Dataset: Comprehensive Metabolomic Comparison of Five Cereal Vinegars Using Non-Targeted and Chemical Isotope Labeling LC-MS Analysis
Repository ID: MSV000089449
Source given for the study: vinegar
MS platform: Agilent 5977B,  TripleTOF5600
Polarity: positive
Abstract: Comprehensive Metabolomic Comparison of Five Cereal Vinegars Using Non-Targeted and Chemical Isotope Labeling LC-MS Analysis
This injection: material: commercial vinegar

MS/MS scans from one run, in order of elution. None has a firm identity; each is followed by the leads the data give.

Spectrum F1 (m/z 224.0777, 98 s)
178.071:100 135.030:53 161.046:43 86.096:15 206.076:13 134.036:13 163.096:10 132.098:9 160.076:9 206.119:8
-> Best ion formula, uncertain: C8H10N5O3+. The call may need more than this one scan.

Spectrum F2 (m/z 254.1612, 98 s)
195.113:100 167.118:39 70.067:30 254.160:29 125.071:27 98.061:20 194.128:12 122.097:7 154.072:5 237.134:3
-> [M+H]+ of C11H19N5O2; a weak lead is Verpacamide A, NC(N)=NCCCC1NC(=O)C2CCCN2C1=O or something close to it. Likely class: Carboxylic acids and derivatives.
Ranked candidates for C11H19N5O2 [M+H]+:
Verpacamide A, NC(N)=NCCCC1NC(=O)C2CCCN2C1=O, p=0.58
not listed, p=0.42
Peak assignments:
98.061 = C5H8NO+
122.097 = C8H12N+
125.071 = C6H9N2O+
154.072 = C5H8N5O+
167.118 = C9H15N2O+
194.128 = C10H16N3O+
195.113 = C10H15N2O2+
254.160 = precursor

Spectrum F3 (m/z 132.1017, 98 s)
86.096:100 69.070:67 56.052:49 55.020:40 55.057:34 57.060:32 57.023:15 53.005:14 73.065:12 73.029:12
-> Neutral losses: CH2O2 to 86.096, C3H9N to 73.029. Fragments with one fitting formula: 86.096 C5H12N+, 73.029 C3H5O2+, 69.070 C5H9+. Possible markers: 86.096 (leucine or isoleucine immonium).

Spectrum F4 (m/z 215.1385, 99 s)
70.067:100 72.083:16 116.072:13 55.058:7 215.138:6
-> Best ion formula, uncertain: C10H19N2O3+. The call may need more than this one scan. Much of the strong signal is not assigned to this ion.

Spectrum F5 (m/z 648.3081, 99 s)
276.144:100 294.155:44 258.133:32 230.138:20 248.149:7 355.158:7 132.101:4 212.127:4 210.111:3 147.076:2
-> Ranked ion formulas (unconfirmed): C26H50NO17+ (94% of fragment height).

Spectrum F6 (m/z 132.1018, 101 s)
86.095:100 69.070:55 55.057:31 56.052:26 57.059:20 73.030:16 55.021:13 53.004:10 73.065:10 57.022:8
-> Best ion formula, uncertain: C6H14NO2+. The call may need more than this one scan.

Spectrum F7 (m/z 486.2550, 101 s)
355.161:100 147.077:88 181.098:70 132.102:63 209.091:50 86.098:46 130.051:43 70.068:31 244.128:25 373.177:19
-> Fragments with one fitting formula: 130.051 C5H8NO3+.

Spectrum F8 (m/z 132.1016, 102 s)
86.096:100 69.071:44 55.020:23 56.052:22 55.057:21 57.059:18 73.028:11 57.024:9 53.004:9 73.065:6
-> Best ion formula, uncertain: C6H14NO2+. The call may need more than this one scan.
Ranked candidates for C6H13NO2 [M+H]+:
Isoleucine, CCC(C)C(N)C(=O)O, p=0.40
not listed, p=0.60
Peak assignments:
69.071 = C5H9+
73.028 = C3H5O2+
73.065 = C4H9O+
86.096 = C5H12N+

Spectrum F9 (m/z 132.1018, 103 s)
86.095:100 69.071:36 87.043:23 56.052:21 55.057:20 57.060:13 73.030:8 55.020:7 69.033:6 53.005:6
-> Best ion formula, uncertain: C6H14NO2+. The call may need more than this one scan.
Ranked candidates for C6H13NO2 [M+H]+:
Isoleucine, CCC(C)C(N)C(=O)O, p=0.40
not listed, p=0.60
Peak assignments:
69.033 = C4H5O+
69.071 = C5H9+
86.095 = C5H12N+
87.043 = C4H7O2+

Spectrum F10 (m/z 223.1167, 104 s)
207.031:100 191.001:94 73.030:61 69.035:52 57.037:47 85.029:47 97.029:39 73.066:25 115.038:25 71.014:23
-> No confident match or formula.

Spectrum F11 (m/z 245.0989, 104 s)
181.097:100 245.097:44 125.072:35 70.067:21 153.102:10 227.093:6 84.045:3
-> Unknown.

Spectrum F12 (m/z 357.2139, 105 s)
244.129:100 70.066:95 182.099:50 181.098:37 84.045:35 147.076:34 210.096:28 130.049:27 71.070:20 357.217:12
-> [M+H]+ of C16H28N4O5; a weak lead is Ile-Pro-Gln, CCC(C)C(N)C(=O)N1CCCC1C(=O)NC(CCC(N)=O)C(=O)O or something close to it.
Ranked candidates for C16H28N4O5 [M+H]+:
Leu-Pro-Gln, CC(C)CC(N)C(=O)N1CCCC1C(=O)NC(CCC(N)=O)C(=O)O, p=0.24
Ile-Pro-Gln, CCC(C)C(N)C(=O)N1CCCC1C(=O)NC(CCC(N)=O)C(=O)O, p=0.15
not listed, p=0.61
Peak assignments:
84.045 = C4H6NO+
130.049 = C5H8NO3+
147.076 = C5H11N2O3+
181.098 = C9H13N2O2+
244.129 = C10H18N3O4+
357.217 = precursor

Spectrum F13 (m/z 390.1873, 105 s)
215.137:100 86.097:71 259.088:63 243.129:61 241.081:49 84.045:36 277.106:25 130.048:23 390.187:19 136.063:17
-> Fragments with one fitting formula: 86.097 C5H12N+, 84.045 C4H6NO+. Possible markers: 86.097 (leucine or isoleucine immonium), 84.045 (glutamate or glutamine fragment).

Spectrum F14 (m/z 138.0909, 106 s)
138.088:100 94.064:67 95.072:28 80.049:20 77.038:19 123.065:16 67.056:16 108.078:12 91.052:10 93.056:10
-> Fragments with one fitting formula: 77.038 C6H5+.

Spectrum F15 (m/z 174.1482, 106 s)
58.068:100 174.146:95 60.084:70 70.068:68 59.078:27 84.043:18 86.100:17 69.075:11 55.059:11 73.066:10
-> Fragments with one fitting formula: 73.066 C4H9O+.

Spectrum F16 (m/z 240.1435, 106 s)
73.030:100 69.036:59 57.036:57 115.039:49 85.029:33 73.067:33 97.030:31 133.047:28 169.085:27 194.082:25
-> No confident match or formula.

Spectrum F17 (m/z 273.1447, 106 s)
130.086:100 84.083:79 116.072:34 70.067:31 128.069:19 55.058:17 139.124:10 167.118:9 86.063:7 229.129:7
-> Neutral losses: C8H13NO5 to 70.067. Fragments with one fitting formula: 139.124 C8H15N2+, 116.072 C5H10NO2+.

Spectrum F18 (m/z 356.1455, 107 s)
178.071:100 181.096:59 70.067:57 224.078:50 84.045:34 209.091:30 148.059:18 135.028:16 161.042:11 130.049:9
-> Fragments with one fitting formula: 84.045 C4H6NO+. Possible markers: 84.045 (glutamate or glutamine fragment).

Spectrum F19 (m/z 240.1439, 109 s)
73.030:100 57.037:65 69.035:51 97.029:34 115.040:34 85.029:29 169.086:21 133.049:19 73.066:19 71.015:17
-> Ion C9H22NO6+, likely [M+NH4]+ of C9H18O6; structure open. Much of the strong signal is not assigned to this ion.

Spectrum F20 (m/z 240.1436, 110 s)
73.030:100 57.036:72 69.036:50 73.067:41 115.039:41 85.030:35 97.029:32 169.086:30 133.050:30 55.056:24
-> Ion C9H22NO6+, likely [M+NH4]+ of C9H18O6; structure open. Much of the strong signal is not assigned to this ion.

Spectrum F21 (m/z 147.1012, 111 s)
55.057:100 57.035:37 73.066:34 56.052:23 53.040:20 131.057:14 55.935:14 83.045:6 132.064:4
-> Ion C7H15O3+, likely [M+H]+ of C7H14O3; structure open. Much of the strong signal is not assigned to this ion.

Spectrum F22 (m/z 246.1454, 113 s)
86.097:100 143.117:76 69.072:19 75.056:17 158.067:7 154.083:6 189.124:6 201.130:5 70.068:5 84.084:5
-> Ion C10H20N3O4+, likely [M+H]+ of C10H19N3O4; structure open. Likely class: Carboxylic acids and derivatives.
Ranked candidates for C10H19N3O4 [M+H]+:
Gly-Leu-Gly, CC(C)CC(NC(=O)CN)C(=O)NCC(=O)O, p=0.18
Gly-Gly-Ile, CCC(C)C(NC(=O)CNC(=O)CN)C(=O)O, p=0.11
not listed, p=0.71
Peak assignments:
75.056 = C2H7N2O+
86.097 = C5H12N+
143.117 = C7H15N2O+
154.083 = C3H12N3O4+
189.124 = C8H17N2O3+

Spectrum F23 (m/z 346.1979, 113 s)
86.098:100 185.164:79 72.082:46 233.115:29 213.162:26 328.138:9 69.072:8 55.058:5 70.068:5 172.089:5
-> [M+H]+ of C15H27N3O6; a weak lead is Leu-Asp-Val, CC(C)CC(N)C(=O)NC(CC(=O)O)C(=O)NC(C(=O)O)C(C)C or something close to it. Likely class: Polypeptides.
Peak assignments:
72.082 = C4H10N+
86.098 = C5H12N+
185.164 = C10H21N2O+
233.115 = C9H17N2O5+

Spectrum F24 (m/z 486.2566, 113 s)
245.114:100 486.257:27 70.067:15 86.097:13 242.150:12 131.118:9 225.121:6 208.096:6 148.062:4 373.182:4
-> Ion C21H36N5O8+, likely [M+H]+ of C21H35N5O8; structure open.
Ranked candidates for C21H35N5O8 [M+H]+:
CC(C)CC(N)C(=O)NC(CCC(N)=O)C(=O)N1CCCC1C(=O)NC(CCC(=O)O)C(=O)O (in silico), p=0.08
CCC(C)C(N)C(=O)NC(CCC(N)=O)C(=O)N1CCCC1C(=O)NC(CCC(=O)O)C(=O)O (in silico), p=0.04
not listed, p=0.88
Peak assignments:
86.097 = C5H12N+
131.118 = C6H15N2O+
242.150 = C11H20N3O3+
245.114 = C10H17N2O5+
486.257 = precursor

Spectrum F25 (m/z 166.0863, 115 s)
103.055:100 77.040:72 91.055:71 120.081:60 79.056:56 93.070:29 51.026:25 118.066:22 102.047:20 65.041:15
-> Tentatively Phenylalanine, NC(Cc1ccccc1)C(=O)O (C9H11NO2, [M+H]+).
Ranked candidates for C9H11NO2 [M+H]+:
Phenylalanine, NC(Cc1ccccc1)C(=O)O, p=0.54
not listed, p=0.46
Peak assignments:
91.055 = C7H7+
93.070 = C7H9+
102.047 = C8H6+•
103.055 = C8H7+
118.066 = C8H8N+
120.081 = C8H10N+

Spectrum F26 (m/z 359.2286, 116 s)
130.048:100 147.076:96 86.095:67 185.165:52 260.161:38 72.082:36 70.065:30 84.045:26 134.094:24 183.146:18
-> Ion C16H31N4O5+, likely [M+H]+ of C16H30N4O5; structure open. Likely class: Polypeptides.
Ranked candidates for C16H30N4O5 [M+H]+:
Val-Leu-Gln, CC(C)CC(NC(=O)C(N)C(C)C)C(=O)NC(CCC(N)=O)C(=O)O, p=0.21
Val-Ile-Gln, CCC(C)C(NC(=O)C(N)C(C)C)C(=O)NC(CCC(N)=O)C(=O)O, p=0.12
not listed, p=0.67
Peak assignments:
70.065 = C4H8N+
72.082 = C4H10N+
84.045 = C4H6NO+
147.076 = C5H11N2O3+
185.165 = C10H21N2O+
260.161 = C11H22N3O4+

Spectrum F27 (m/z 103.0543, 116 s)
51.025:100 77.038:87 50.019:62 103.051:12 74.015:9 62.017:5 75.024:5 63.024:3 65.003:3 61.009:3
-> The ion is C8H7+. May be an in-source fragment. Much of the strong signal is not assigned to this ion.

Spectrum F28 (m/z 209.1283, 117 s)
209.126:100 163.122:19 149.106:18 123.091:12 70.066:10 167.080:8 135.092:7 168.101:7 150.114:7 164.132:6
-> Neutral losses: CH2O2 to 163.122. Fragments with one fitting formula: 70.066 C4H8N+. Possible markers: 70.066 (proline immonium).

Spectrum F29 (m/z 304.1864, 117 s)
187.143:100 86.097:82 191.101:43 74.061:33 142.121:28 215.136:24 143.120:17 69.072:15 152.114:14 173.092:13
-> Fragments with one fitting formula: 86.097 C5H12N+. Possible markers: 86.097 (leucine or isoleucine immonium).

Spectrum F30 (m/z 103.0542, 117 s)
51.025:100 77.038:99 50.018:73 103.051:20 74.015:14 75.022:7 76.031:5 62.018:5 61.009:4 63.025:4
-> The ion is C8H7+. May be an in-source fragment. Much of the strong signal is not assigned to this ion.
